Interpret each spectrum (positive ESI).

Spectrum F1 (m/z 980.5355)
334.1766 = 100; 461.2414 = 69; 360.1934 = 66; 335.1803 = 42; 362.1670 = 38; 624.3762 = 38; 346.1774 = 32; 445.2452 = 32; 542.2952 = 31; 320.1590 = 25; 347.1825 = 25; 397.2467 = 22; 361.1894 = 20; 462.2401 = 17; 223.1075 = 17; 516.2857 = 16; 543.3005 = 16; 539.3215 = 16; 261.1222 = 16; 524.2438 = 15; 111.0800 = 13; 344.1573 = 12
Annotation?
No confident formula. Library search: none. tR 5.1 min.

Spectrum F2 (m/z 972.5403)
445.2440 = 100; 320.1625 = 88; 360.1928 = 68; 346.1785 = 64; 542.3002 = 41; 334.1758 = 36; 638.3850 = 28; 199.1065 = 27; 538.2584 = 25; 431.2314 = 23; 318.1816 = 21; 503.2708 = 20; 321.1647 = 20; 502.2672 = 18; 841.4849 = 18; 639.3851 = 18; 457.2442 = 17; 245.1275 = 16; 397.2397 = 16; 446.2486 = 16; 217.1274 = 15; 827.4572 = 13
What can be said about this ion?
No confident formula. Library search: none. tR 5.2 min.

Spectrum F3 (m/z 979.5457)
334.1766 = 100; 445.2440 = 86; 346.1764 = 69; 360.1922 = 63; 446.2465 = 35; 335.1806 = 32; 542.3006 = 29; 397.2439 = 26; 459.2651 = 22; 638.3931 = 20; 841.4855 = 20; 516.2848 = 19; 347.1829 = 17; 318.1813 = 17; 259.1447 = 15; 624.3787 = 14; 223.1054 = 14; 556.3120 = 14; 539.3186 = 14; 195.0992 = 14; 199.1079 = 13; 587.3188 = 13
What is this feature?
No confident formula. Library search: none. tR 5.4 min.

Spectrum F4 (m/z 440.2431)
227.1811 = 100; 159.1167 = 63 [C12H15+]; 154.0491 = 40 [C7H8NO3+]; 198.0375 = 34; 187.1489 = 26; 84.0434 = 25 [C4H6NO+]; 225.1638 = 24 [C17H21+]; 171.1166 = 23 [C13H15+]; 185.1312 = 23 [C14H17+]; 180.0280 = 23 [C8H6NO4+]; 145.1005 = 22 [C11H13+]; 157.1003 = 20 [C12H13+]; 228.1828 = 20; 109.1001 = 20 [C8H13+]; 208.0619 = 19; 137.0560 = 19; 95.0853 = 18 [C7H11+]; 97.0654 = 18 [C6H9O+]; 123.0409 = 16; 173.1343 = 16; 131.0852 = 15 [C10H11+]; 147.1160 = 14 [C11H15+]
What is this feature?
Best ion formula, uncertain: C26H34NO5+. tR 5.8 min.

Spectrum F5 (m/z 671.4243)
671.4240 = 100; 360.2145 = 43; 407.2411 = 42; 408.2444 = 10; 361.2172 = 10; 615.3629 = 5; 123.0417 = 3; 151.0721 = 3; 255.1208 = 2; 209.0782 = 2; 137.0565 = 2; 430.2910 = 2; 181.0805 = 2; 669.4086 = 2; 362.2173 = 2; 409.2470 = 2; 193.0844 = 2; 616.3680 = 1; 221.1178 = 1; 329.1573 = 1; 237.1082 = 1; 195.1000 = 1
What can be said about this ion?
Formula candidates: C36H60N2NaO8+, score 0.11. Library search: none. tR 6.3 min.

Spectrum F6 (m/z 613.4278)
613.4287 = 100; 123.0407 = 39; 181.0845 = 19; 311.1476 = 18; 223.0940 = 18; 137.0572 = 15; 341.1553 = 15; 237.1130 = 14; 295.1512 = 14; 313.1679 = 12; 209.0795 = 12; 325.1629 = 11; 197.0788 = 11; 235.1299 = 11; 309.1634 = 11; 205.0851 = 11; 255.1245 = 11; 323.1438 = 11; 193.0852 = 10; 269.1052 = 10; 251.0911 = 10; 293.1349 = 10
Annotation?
No confident formula. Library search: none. tR 6.3 min.

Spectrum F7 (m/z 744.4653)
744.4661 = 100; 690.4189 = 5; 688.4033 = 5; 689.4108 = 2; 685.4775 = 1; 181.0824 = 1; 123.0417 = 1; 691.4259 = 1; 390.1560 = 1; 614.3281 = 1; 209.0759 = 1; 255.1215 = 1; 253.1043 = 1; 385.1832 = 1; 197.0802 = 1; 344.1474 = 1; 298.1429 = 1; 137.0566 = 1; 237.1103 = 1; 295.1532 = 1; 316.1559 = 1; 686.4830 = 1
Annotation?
Precursor loses C4H8 to 688.4033. No confident formula. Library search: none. tR 6.7 min.

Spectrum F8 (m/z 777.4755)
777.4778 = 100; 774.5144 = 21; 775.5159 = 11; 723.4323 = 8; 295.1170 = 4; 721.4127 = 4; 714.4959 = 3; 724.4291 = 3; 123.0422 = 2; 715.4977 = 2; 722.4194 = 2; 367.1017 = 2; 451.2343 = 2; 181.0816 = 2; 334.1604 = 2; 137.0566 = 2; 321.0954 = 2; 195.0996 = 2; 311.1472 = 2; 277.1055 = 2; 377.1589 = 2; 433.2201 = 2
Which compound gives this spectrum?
Precursor loses C4H8 to 721.4127. No confident formula. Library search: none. tR 7.0 min.

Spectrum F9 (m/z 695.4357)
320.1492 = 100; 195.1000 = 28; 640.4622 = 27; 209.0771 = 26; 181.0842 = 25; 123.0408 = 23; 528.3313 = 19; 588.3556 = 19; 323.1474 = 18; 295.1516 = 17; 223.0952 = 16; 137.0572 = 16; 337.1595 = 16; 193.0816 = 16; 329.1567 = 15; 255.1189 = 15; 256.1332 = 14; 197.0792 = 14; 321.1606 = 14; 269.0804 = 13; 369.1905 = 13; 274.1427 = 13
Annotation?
No confident formula. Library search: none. tR 7.2 min.

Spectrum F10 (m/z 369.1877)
237.1097 = 100 [C11H18NaO4+ loss of C6H12O3]; 123.0415 = 84; 183.0631 = 55 [C7H12NaO4+ loss of C10H18O3]; 369.1898 = 41 [C17H30NaO7+ precursor]; 179.0676 = 37 [C8H12NaO3+ loss of C9H18O4]; 209.0785 = 36; 137.0573 = 34; 255.1183 = 32; 181.0841 = 31; 121.0619 = 26 [C6H10NaO+]; 165.0528 = 26 [C7H10NaO3+]; 197.0787 = 24 [C8H14NaO4+ loss of C9H16O3]; 195.0989 = 22 [C9H16NaO3+ loss of C8H14O4]; 223.0938 = 21 [C10H16NaO4+ loss of C7H14O3]; 367.1738 = 21; 367.2087 = 20; 295.1513 = 17 [C14H24NaO5+ loss of C3H6O2]; 163.0743 = 16 [C10H11O2+]; 179.1019 = 15; 125.0204 = 13 [C4H6NaO3+]; 249.1130 = 13; 309.1581 = 13
Annotation?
Best ion formula, uncertain: C17H30NaO7+. This scan alone may not settle the call. tR 8.9 min.

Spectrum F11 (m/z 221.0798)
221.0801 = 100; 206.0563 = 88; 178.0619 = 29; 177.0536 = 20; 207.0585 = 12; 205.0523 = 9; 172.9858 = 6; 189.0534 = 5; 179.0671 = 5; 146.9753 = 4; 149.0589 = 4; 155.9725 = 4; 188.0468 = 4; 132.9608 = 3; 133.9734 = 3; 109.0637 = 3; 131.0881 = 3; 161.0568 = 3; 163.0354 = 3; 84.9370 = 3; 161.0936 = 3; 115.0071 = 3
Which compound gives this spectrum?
Formula candidates: C12H13O4+, score 0.63. Under C12H13O4+: fragment formulas: 189.0534 C11H9O3+, 177.0536 C10H9O3+, 149.0589 C9H9O2+. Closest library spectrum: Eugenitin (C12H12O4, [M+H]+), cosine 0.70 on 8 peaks; too weak to name it. tR 9.5 min.

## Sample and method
Mass spectrometer: impact HD
Preparation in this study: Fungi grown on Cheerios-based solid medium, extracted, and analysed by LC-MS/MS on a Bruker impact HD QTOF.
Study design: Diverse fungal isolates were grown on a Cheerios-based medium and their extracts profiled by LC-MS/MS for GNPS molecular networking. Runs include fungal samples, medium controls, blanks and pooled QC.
Run type: medium control
Material: fungal culture extract
Medium: Cheerios-based medium
Study: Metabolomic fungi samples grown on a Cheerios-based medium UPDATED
Keywords: Metabolomic, fungi, Microbes, Cheerios
Accession: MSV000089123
